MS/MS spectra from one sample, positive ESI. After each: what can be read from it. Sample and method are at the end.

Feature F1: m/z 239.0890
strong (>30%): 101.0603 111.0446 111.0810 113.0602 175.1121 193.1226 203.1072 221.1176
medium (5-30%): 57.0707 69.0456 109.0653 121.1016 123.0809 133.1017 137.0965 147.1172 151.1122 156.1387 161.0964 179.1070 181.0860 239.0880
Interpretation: Ion C10H16NaO5+, likely [M+Na]+ of C10H16O5; structure open. This ion alone may not settle the call. Confidence 0.72. Retention time: 10.4 min.
Annotated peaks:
57.0707 = C4H9+ (loss of C6H7NaO5)
101.0603 = C5H9O2+ (loss of C5H7NaO3)
109.0653 = C7H9O+ (loss of C3H7NaO4)
111.0446 = C6H7O2+ (loss of C4H9NaO3)
111.0810 = C7H11O+ (loss of C3H5NaO4)
113.0602 = C6H9O2+ (loss of C4H7NaO3)
121.1016 = C9H13+ (loss of CH3NaO5)
123.0809 = C8H11O+ (loss of C2H5NaO4)
137.0965 = C9H13O+ (loss of CH3NaO4)
181.0860 = C10H13O3+ (loss of H3NaO2)
239.0880 = C10H16NaO5+ (precursor)

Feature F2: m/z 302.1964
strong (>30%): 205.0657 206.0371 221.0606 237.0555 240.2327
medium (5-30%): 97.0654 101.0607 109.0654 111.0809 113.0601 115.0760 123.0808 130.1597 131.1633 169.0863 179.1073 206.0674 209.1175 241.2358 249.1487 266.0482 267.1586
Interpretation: Ion C15H28NO5+, likely [M+NH4]+ of C15H24O5; structure open. Some main peaks are unassigned, so the spectrum may be mixed. Retention time: 10.4 min.

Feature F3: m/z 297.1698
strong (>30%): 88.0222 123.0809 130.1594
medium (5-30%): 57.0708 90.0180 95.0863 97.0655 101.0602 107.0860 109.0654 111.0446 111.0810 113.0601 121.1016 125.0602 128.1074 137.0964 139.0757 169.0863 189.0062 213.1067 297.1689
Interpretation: Best ion formula, uncertain: C16H25O5+. This ion alone may not settle the call. Confidence 0.80. Retention time: 10.4 min.
Annotated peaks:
57.0708 = C4H9+
95.0863 = C7H11+
97.0655 = C6H9O+
101.0602 = C5H9O2+ (loss of C11H16O3)
107.0860 = C8H11+ (loss of C8H14O5)
109.0654 = C7H9O+ (loss of C9H16O4)
111.0446 = C6H7O2+ (loss of C10H18O3)
111.0810 = C7H11O+ (loss of C9H14O4)
113.0601 = C6H9O2+ (loss of C10H16O3)
121.1016 = C9H13+ (loss of C7H12O5)
123.0809 = C8H11O+ (loss of C8H14O4)
125.0602 = C7H9O2+ (loss of C9H16O3)
137.0964 = C9H13O+ (loss of C7H12O4)
139.0757 = C8H11O2+ (loss of C8H14O3)
169.0863 = C9H13O3+ (loss of C7H12O2)
297.1689 = C16H25O5+ (precursor)

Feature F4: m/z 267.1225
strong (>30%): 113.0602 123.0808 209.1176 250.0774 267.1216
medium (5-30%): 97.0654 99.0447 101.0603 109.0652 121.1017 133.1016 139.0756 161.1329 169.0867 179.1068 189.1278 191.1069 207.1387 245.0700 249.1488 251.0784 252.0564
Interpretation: Best ion formula, uncertain: C14H19O5+. Confidence 0.54. Retention time: 10.4 min.
Annotated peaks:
97.0654 = C6H9O+ (loss of C8H10O4)
99.0447 = C5H7O2+ (loss of C9H12O3)
101.0603 = C5H9O2+ (loss of C9H10O3)
109.0652 = C7H9O+ (loss of C7H10O4)
113.0602 = C6H9O2+ (loss of C8H10O3)
121.1017 = C9H13+ (loss of C5H6O5)
123.0808 = C8H11O+ (loss of C6H8O4)
133.1016 = C10H13+ (loss of C4H6O5)
139.0756 = C8H11O2+ (loss of C6H8O3)
161.1329 = C12H17+ (loss of C2H2O5)
169.0867 = C9H13O3+ (loss of C5H6O2)
179.1068 = C11H15O2+ (loss of C3H4O3)
189.1278 = C13H17O+ (loss of CH2O4)
191.1069 = C12H15O2+ (loss of C2H4O3)
209.1176 = C12H17O3+ (loss of C2H2O2)
267.1216 = C14H19O5+ (precursor)

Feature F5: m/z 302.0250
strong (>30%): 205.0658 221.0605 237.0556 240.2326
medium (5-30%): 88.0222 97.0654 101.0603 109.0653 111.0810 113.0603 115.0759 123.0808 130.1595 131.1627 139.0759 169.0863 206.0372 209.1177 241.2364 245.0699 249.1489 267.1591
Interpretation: Likely metal adduct ion. Confidence 0.62. Retention time: 10.4 min.

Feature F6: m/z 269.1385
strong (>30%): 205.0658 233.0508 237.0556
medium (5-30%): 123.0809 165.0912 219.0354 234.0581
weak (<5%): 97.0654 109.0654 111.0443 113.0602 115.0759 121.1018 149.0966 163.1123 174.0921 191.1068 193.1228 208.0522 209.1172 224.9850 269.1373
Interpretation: Best ion formula, uncertain: C14H21O5+. This ion alone may not settle the call. Some main peaks are unassigned, so the spectrum may be mixed. Retention time: 10.4 min.

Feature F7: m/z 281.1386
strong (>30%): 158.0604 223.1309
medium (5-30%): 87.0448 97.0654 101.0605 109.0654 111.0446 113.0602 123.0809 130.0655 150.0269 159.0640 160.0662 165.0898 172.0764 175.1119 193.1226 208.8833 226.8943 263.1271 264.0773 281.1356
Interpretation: By mass alone: 130.0655 C9H8N+, 123.0809 C8H11O+, 113.0602 C6H9O2+, 111.0446 C6H7O2+, 109.0654 C7H9O+, 101.0605 C5H9O2+, 97.0654 C6H9O+, 87.0448 C4H7O2+. Commonly read as 130.0655 (indole methylene), though other structures fit. Retention time: 10.4 min.

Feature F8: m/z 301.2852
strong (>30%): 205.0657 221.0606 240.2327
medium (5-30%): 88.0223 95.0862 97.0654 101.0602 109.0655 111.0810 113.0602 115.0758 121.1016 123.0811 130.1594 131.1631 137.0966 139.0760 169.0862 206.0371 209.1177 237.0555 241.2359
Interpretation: Best ion formula, uncertain: C17H37N2O2+. Confidence 0.56. Retention time: 10.4 min.
Annotated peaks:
95.0862 = C7H11+
97.0654 = C6H9O+
101.0602 = C5H9O2+
109.0655 = C7H9O+ (loss of C10H28N2O)
111.0810 = C7H11O+ (loss of C10H26N2O)
113.0602 = C6H9O2+ (loss of C11H28N2)
115.0758 = C6H11O2+ (loss of C11H26N2)
121.1016 = C9H13+ (loss of C8H24N2O2)
123.0811 = C8H11O+ (loss of C9H26N2O)
130.1594 = C8H20N+ (loss of C9H17NO2)
137.0966 = C9H13O+ (loss of C8H24N2O)
139.0760 = C8H11O2+ (loss of C9H26N2)
240.2327 = C15H30NO+ (loss of C2H7NO)

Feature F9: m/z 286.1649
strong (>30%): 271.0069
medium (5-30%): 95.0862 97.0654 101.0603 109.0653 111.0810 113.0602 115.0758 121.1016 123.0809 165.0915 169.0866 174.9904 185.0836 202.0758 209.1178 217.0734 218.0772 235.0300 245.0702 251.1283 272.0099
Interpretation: Ion C14H24NO5+, likely [M+NH4]+ of C14H20O5; structure open. Retention time: 10.4 min.

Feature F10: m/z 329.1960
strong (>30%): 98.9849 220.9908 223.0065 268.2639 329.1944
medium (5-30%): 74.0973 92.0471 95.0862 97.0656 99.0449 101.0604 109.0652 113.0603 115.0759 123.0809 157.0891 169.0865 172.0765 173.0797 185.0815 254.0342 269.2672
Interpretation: Best ion formula, uncertain: C17H29O6+. This ion alone may not settle the call. Some main peaks are unassigned, so the spectrum may be mixed. Retention time: 10.5 min.

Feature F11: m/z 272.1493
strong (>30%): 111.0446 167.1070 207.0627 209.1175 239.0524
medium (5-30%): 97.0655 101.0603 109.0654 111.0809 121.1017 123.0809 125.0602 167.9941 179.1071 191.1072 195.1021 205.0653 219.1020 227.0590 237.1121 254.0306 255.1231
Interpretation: Ion C13H22NO5+, likely [M+NH4]+ of C13H18O5; structure open. Confidence 0.97. Retention time: 10.5 min.
Annotated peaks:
97.0655 = C6H9O+ (loss of C7H13NO4)
101.0603 = C5H9O2+ (loss of C8H13NO3)
109.0654 = C7H9O+ (loss of C6H13NO4)
111.0446 = C6H7O2+ (loss of C7H15NO3)
111.0809 = C7H11O+ (loss of C6H11NO4)
121.1017 = C9H13+ (loss of C4H9NO5)
123.0809 = C8H11O+ (loss of C5H11NO4)
125.0602 = C7H9O2+ (loss of C6H13NO3)
167.1070 = C10H15O2+ (loss of C3H7NO3)
179.1071 = C11H15O2+ (loss of C2H7NO3)
191.1072 = C12H15O2+ (loss of CH7NO3)
195.1021 = C11H15O3+ (loss of C2H7NO2)
209.1175 = C12H17O3+ (loss of CH5NO2)
219.1020 = C13H15O3+ (loss of 2 H2O + NH3)
255.1231 = C13H19O5+ (loss of NH3)

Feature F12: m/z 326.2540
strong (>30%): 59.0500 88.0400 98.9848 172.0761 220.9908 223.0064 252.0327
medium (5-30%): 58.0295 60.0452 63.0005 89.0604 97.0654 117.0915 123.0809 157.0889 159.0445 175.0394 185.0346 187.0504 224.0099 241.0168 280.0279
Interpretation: Best ion formula, uncertain: C15H36NO6+. The call may need more than this one scan. Some main peaks are unassigned, so the spectrum may be mixed. Retention time: 10.5 min.

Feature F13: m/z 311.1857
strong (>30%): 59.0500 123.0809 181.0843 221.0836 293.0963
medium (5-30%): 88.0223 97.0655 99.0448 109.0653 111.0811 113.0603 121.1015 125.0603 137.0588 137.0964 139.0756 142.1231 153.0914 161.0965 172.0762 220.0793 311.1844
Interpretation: Best ion formula, uncertain: C17H27O5+. Confidence 0.71. Retention time: 10.5 min.
Annotated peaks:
59.0500 = C3H7O+
97.0655 = C6H9O+
99.0448 = C5H7O2+
109.0653 = C7H9O+
111.0811 = C7H11O+
113.0603 = C6H9O2+ (loss of C11H18O3)
121.1015 = C9H13+ (loss of C8H14O5)
123.0809 = C8H11O+ (loss of C9H16O4)
125.0603 = C7H9O2+ (loss of C10H18O3)
137.0964 = C9H13O+ (loss of C8H14O4)
139.0756 = C8H11O2+ (loss of C9H16O3)
153.0914 = C9H13O2+ (loss of C8H14O3)
161.0965 = C11H13O+ (loss of C6H14O4)
311.1844 = C17H27O5+ (precursor)

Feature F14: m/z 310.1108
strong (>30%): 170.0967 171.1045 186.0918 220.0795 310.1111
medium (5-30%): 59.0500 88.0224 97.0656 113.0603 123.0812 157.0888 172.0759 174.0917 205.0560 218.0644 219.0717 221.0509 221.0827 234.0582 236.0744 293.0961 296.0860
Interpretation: Ranked ion formulas (unconfirmed): C15H20NO4S+ (score 0.72, explains 87%). The first would be C15H19NO4S as [M+H]+. If C15H20NO4S+: peaks explained: 236.0744 C12H14NO2S+, 220.0795 C12H14NOS+, 218.0644 C12H12NOS+, 186.0918 C12H12NO+, 172.0759 C11H10NO+, 123.0812 C8H11O+, 113.0603 C6H9O2+, 97.0656 C6H9O+, 88.0224 C3H6NS+, 59.0500 C3H7O+. Retention time: 11.0 min.

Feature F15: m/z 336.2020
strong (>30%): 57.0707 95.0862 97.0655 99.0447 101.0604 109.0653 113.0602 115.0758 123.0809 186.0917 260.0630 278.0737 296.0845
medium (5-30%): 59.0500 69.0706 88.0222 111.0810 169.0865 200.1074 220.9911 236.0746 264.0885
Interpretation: Composition C15H30NO7+; not identified further. This ion alone may not settle the call. Confidence 0.92. Retention time: 11.0 min.
Annotated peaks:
57.0707 = C4H9+
59.0500 = C3H7O+
69.0706 = C5H9+
95.0862 = C7H11+
97.0655 = C6H9O+
99.0447 = C5H7O2+
101.0604 = C5H9O2+
109.0653 = C7H9O+
111.0810 = C7H11O+
113.0602 = C6H9O2+
115.0758 = C6H11O2+
123.0809 = C8H11O+
169.0865 = C9H13O3+ (loss of C6H17NO4)

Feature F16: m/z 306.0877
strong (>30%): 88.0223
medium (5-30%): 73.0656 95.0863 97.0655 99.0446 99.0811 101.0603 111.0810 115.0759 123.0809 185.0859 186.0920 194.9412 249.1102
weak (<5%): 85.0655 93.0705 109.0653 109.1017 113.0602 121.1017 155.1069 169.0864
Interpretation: By mass alone: 123.0809 C8H11O+, 115.0759 C6H11O2+, 111.0810 C7H11O+, 101.0603 C5H9O2+, 99.0811 C6H11O+, 99.0446 C5H7O2+, 97.0655 C6H9O+, 95.0863 C7H11+, 73.0656 C4H9O+. Retention time: 11.1 min.

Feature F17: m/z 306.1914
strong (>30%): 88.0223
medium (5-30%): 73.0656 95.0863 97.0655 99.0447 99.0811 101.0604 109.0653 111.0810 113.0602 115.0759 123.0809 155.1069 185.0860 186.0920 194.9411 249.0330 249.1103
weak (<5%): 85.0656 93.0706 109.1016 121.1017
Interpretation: Best ion formula, uncertain: C14H28NO6+. Some main peaks are unassigned, so the spectrum may be mixed. Retention time: 11.1 min.

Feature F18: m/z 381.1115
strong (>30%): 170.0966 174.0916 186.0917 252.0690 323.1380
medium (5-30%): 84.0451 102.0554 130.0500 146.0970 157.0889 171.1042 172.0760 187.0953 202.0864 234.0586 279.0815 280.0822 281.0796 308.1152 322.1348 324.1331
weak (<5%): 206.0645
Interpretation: [M+H]+ of C17H20N2O6S; best candidate, uncertain: CN(C)c1cccc2c(S(=O)(=O)NC(CCC(=O)O)C(=O)O)cccc12. Likely class: Carboxylic acids and derivatives. Confidence 0.53. Retention time: 11.1 min.
Structure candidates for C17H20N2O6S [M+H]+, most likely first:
CN(C)c1cccc2c(S(=O)(=O)NC(CCC(=O)O)C(=O)O)cccc12: 0.53
not listed: 0.47
Annotated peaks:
84.0451 = C4H6NO+
102.0554 = C4H8NO2+
130.0500 = C5H8NO3+
146.0970 = C10H12N+
157.0889 = C11H11N+•
172.0760 = C11H10NO+
186.0917 = C12H12NO+ (loss of C5H9NO5S)
202.0864 = C12H12NO2+ (loss of C5H9NO4S)
206.0645 = C11H12NOS+ (loss of C6H9NO5)
234.0586 = C12H12NO2S+ (loss of C5H9NO4)
279.0815 = C13H15N2O3S+ (loss of C4H6O3)
280.0822 = C13H14NO6+ (loss of C4H7NS)
308.1152 = C15H18NO6+ (loss of C2H3NS)
323.1380 = C16H21NO6+•
324.1331 = C15H20N2O6+•

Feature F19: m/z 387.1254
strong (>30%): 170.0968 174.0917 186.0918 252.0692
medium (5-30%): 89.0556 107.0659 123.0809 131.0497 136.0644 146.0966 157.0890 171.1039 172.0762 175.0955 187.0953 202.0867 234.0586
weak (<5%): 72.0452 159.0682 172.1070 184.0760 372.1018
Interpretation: By mass alone: 146.0966 C10H12N+, 123.0809 C8H11O+. Retention time: 11.1 min.

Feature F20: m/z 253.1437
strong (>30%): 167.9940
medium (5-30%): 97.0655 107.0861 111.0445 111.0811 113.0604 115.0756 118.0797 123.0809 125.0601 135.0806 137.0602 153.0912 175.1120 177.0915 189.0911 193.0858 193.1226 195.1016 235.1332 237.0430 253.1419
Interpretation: Ion C14H21O4+, likely [M+H]+ of C14H20O4; structure open. Some main peaks are unassigned, so the spectrum may be mixed. Retention time: 11.1 min.

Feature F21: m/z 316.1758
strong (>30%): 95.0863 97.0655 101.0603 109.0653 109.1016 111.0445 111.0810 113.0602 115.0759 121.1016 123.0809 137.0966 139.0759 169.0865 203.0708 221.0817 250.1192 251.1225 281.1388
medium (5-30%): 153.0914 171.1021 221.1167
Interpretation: Best ion formula, uncertain: C15H26NO6+. Confidence 0.81. Retention time: 11.1 min.
Annotated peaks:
95.0863 = C7H11+
97.0655 = C6H9O+
101.0603 = C5H9O2+
109.0653 = C7H9O+
109.1016 = C8H13+
111.0445 = C6H7O2+
111.0810 = C7H11O+
113.0602 = C6H9O2+
115.0759 = C6H11O2+
121.1016 = C9H13+ (loss of C6H13NO6)
123.0809 = C8H11O+ (loss of C7H15NO5)
137.0966 = C9H13O+ (loss of C6H13NO5)
139.0759 = C8H11O2+ (loss of C7H15NO4)
153.0914 = C9H13O2+ (loss of C6H13NO4)
169.0865 = C9H13O3+ (loss of C6H13NO3)
203.0708 = C12H11O3+ (loss of C3H15NO3)
221.0817 = C12H13O4+ (loss of C3H13NO2)
281.1388 = C15H21O5+ (loss of H2O + NH3)

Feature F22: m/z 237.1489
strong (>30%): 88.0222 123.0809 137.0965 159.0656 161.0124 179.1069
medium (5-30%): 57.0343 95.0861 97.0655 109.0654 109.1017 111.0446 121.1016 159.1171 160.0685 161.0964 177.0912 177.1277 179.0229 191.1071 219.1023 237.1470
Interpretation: Composition C14H21O3+; not identified further. Confidence 0.98. Retention time: 11.1 min.
Annotated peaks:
57.0343 = C3H5O+ (loss of C11H16O2)
95.0861 = C7H11+ (loss of C7H10O3)
97.0655 = C6H9O+ (loss of C8H12O2)
109.0654 = C7H9O+ (loss of C7H12O2)
109.1017 = C8H13+ (loss of C6H8O3)
111.0446 = C6H7O2+ (loss of C8H14O)
121.1016 = C9H13+ (loss of C5H8O3)
123.0809 = C8H11O+ (loss of C6H10O2)
137.0965 = C9H13O+ (loss of C5H8O2)
159.1171 = C12H15+ (loss of C2H6O3)
161.0964 = C11H13O+ (loss of C3H8O2)
177.0912 = C11H13O2+ (loss of C3H8O)
177.1277 = C12H17O+ (loss of C2H4O2)
179.1069 = C11H15O2+ (loss of C3H6O)
191.1071 = C12H15O2+ (loss of C2H6O)
237.1470 = C14H21O3+ (precursor)

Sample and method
Source given for the study: environmental samples
This injection: material: fracking fluid; method: amino acid targeted analysis
Study: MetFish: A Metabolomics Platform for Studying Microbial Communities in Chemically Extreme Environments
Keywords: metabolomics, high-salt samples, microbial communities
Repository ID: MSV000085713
